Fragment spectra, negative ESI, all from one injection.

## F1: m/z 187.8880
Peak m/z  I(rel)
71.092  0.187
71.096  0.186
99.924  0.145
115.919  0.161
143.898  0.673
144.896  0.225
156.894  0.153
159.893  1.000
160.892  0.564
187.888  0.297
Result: Reads as inorganic or metal-containing ion. Confidence 0.80. Elutes at 37.6 min. Energy setting: 21.5.

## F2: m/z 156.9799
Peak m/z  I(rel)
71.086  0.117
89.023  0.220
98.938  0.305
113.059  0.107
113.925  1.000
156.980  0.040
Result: Reads as inorganic or metal-containing ion. Confidence 0.80. Elutes at 37.6 min. Energy setting: 21.5.

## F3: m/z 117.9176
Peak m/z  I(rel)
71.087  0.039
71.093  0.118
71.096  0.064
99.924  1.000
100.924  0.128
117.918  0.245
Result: Reads as inorganic or metal-containing ion. A better scan would help confirm this. Confidence 0.78. The spectrum may be mixed. Elutes at 37.8 min. Energy setting: 21.5.

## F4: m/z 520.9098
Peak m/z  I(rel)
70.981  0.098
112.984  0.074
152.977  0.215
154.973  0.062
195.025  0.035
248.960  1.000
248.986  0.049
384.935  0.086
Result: Reads as inorganic or metal-containing ion. Confidence 0.80. Elutes at 37.8 min. Energy setting: 21.5.

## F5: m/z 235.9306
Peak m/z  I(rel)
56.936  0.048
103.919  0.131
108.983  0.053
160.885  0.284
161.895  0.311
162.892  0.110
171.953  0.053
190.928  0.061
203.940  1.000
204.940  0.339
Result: Reads as inorganic or metal-containing ion. Confidence 0.80. The spectrum may be mixed. Elutes at 37.7 min. Energy setting: 21.5.

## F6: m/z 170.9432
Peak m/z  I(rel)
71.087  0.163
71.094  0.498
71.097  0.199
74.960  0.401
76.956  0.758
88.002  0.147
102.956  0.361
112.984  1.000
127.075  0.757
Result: Reads as inorganic or metal-containing ion. A better scan would help confirm this. Confidence 0.78. The spectrum may be mixed. Elutes at 37.7 min. Energy setting: 21.5.

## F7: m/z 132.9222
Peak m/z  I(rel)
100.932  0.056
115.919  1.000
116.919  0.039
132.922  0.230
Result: Reads as inorganic or metal-containing ion. A better scan would help confirm this. Confidence 0.77. Elutes at 37.8 min. Energy setting: 21.5.

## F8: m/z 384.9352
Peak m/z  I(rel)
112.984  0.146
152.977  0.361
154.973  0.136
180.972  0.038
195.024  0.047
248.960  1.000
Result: Reads as inorganic or metal-containing ion. Confidence 0.80. Elutes at 37.6 min. Energy setting: 21.5.

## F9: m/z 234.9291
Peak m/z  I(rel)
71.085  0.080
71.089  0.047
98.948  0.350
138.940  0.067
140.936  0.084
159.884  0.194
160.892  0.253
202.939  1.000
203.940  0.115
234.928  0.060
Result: Reads as inorganic or metal-containing ion. Confidence 0.80. Elutes at 37.7 min. Energy setting: 21.5.

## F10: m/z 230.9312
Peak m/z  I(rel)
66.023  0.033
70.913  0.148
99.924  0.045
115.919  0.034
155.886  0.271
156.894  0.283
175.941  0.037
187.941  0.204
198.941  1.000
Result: Reads as inorganic or metal-containing ion. Confidence 0.80. Elutes at 37.8 min. Energy setting: 21.5.

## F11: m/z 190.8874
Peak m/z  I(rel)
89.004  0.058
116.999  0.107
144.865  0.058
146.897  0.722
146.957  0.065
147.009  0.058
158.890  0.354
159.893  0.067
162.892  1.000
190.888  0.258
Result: Reads as inorganic or metal-containing ion. Confidence 0.80. Elutes at 37.7 min. Energy setting: 21.5.

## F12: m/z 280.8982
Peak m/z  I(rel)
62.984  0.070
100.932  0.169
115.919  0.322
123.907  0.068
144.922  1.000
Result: Reads as inorganic or metal-containing ion. Confidence 0.80. Elutes at 37.7 min. Energy setting: 21.5.

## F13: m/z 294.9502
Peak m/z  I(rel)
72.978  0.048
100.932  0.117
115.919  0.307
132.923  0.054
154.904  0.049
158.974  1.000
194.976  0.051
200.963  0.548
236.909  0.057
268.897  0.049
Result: Reads as inorganic or metal-containing ion. Confidence 0.80. Elutes at 37.6 min. Energy setting: 21.5.

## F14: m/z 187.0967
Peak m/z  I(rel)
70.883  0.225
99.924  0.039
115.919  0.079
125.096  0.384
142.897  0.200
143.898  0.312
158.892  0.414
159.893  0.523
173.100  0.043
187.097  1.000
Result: Reads as inorganic or metal-containing ion. A better scan would help confirm this. Confidence 0.78. Elutes at 37.6 min. Energy setting: 21.5.

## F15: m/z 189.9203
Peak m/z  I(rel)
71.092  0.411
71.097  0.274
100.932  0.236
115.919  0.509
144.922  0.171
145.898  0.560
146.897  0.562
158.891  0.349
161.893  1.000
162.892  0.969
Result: Reads as inorganic or metal-containing ion. Confidence 0.80. Elutes at 37.6 min. Energy setting: 21.5.

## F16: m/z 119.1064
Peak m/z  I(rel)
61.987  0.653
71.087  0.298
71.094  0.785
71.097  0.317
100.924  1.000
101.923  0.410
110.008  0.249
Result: Reads as inorganic or metal-containing ion. A better scan would help confirm this. Confidence 0.78. The spectrum may be mixed. Elutes at 37.6 min. Energy setting: 21.5.

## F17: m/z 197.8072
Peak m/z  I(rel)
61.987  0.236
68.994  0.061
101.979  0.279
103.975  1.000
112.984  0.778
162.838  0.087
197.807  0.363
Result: Reads as inorganic or metal-containing ion. Confidence 0.80. The spectrum may be mixed. Elutes at 37.7 min. Energy setting: 21.5.

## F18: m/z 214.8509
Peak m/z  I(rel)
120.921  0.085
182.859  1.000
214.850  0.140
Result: Reads as inorganic or metal-containing ion. A better scan would help confirm this. Confidence 0.78. The spectrum may be mixed. Elutes at 37.7 min. Energy setting: 21.5.

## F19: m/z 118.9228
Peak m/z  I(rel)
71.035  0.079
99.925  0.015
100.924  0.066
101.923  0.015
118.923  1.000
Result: Reads as inorganic or metal-containing ion. Confidence 0.65. The spectrum may be mixed. Elutes at 37.8 min. Energy setting: 21.5.

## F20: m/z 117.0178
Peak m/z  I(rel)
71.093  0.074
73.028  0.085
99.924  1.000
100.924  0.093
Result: Reads as inorganic or metal-containing ion. Confidence 0.80. The spectrum may be mixed. Elutes at 37.8 min. Energy setting: 21.5.

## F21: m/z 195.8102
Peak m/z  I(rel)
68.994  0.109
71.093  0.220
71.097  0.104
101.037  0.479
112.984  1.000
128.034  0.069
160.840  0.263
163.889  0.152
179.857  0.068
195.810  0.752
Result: Reads as inorganic or metal-containing ion. Confidence 0.80. Elutes at 37.6 min. Energy setting: 21.5.

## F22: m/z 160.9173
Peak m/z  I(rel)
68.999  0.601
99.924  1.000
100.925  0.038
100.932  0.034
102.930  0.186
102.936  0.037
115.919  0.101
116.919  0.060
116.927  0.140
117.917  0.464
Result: Reads as inorganic or metal-containing ion. Confidence 0.80. The spectrum may be mixed. Elutes at 37.8 min. Energy setting: 21.5.

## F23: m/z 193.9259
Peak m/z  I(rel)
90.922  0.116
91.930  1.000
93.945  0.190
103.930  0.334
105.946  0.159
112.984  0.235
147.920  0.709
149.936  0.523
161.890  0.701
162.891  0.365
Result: Reads as inorganic or metal-containing ion. Confidence 0.80. The spectrum may be mixed. Elutes at 37.7 min. Energy setting: 21.5.

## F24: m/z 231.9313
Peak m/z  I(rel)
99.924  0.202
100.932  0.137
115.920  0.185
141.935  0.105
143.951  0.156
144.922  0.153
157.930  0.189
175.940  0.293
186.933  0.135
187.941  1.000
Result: Reads as inorganic or metal-containing ion. Confidence 0.80. Elutes at 37.7 min. Energy setting: 21.5.

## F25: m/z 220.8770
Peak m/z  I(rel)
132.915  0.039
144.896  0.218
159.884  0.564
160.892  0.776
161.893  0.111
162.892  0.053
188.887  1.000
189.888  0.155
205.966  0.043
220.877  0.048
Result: Reads as inorganic or metal-containing ion. Confidence 0.80. Elutes at 37.8 min. Energy setting: 21.5.

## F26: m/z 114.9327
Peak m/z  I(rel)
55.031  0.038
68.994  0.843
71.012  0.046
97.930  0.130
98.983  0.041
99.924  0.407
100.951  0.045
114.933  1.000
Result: Reads as inorganic or metal-containing ion. A better scan would help confirm this. Confidence 0.78. The spectrum may be mixed. Elutes at 37.7 min. Energy setting: 21.5.

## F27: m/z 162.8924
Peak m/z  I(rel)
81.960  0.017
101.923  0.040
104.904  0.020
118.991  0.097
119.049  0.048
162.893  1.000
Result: Reads as inorganic or metal-containing ion. A better scan would help confirm this. Confidence 0.78. Elutes at 37.8 min. Energy setting: 21.5.

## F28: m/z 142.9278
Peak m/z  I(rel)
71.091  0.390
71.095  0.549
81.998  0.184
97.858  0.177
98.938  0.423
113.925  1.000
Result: Reads as inorganic or metal-containing ion. A better scan would help confirm this. Confidence 0.78. Elutes at 37.5 min. Energy setting: 21.5.

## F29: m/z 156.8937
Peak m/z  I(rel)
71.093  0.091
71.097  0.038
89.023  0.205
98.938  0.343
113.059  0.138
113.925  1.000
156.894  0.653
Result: Reads as inorganic or metal-containing ion. Confidence 0.80. The spectrum may be mixed. Elutes at 37.7 min. Energy setting: 21.5.

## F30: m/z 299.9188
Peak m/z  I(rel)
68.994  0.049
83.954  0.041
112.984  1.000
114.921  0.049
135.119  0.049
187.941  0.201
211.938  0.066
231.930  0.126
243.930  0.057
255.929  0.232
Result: Reads as inorganic or metal-containing ion. Confidence 0.80. The spectrum may be mixed. Elutes at 37.8 min. Energy setting: 21.5.

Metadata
Organism: Solanum lycopersicum
Instrument: Thermo Q Exactive Plus Orbitrap
This injection: treatment: control (no waterlogging); extract: isopropanol/chloroform/methanol lipid extraction; material: roots; strain: Moneymaker; method: C30 reversed phase, negative mode; chromatography: Reversed phase; Thermo Accucore C30 (150 x 2.1mm,2.6um)
Study: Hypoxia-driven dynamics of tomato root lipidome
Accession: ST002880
